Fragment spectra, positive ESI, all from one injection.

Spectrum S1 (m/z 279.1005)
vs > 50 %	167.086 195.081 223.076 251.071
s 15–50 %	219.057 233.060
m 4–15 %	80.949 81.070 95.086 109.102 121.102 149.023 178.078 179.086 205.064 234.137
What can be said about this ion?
Precursor loses C2H4 to 251.071. Low-mass fragments fit 121.102 C9H13+, 109.102 C8H13+, 95.086 C7H11+, 81.070 C6H9+. Ranked ion formulas (unconfirmed): C10H19N2O5S+ (score 0.09, explains 92%). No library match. It comes off at 9.3 min.

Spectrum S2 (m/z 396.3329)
vs > 50 %	89.060 [C4H9O2+] 133.086 [C6H13O3+]
s 15–50 %	85.102 [C6H13+] 239.150 [C10H23O6+] 379.306 [C20H43O6+ loss of NH3]
m 4–15 %	177.112 [C8H17O4+] 229.217 273.243 327.185
What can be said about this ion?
Tentatively 2-[2-[2-[2-(2-decoxyethoxy)ethoxy]ethoxy]ethoxy]ethanol, CCCCCCCCCCOCCOCCOCCOCCOCCO or a related isomer (C20H42O6, [M+NH4]+). Likely class: Organooxygen compounds. Estimated probability 0.51. It comes off at 9.2 min.
Candidates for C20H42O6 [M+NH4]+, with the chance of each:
2-[2-[2-[2-(2-decoxyethoxy)ethoxy]ethoxy]ethoxy]ethanol, CCCCCCCCCCOCCOCCOCCOCCOCCO: 0.51
CCCCC(C)CCCCOCCOCCOCCOCCOCCO: 0.06
CCCCCCC(C)CCOCCOCCOCCOCCOCCO: 0.05
CC(C)CCCCCCCOCCOCCOCCOCCOCCO: 0.04
CCCCCC(C)CCCOCCOCCOCCOCCOCCO: 0.04
not listed: 0.30

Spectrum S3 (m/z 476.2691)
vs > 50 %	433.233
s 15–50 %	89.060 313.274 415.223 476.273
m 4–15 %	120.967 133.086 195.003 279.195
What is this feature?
Low-mass fragments fit 133.086 C6H13O3+, 89.060 C4H9O2+. No formula scored well. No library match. It comes off at 9.2 min.

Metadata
Source: Mus musculus
Instrument: Q Exactive
Preparation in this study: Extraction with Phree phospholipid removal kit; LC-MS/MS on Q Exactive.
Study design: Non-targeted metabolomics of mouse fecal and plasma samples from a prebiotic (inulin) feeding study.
Material: plasma
Extract: Phree phospholipid removal kit
Treatment: inulin prebiotic
Study: Plasma and Fecal Samples
Keywords: metabolomics, plasma
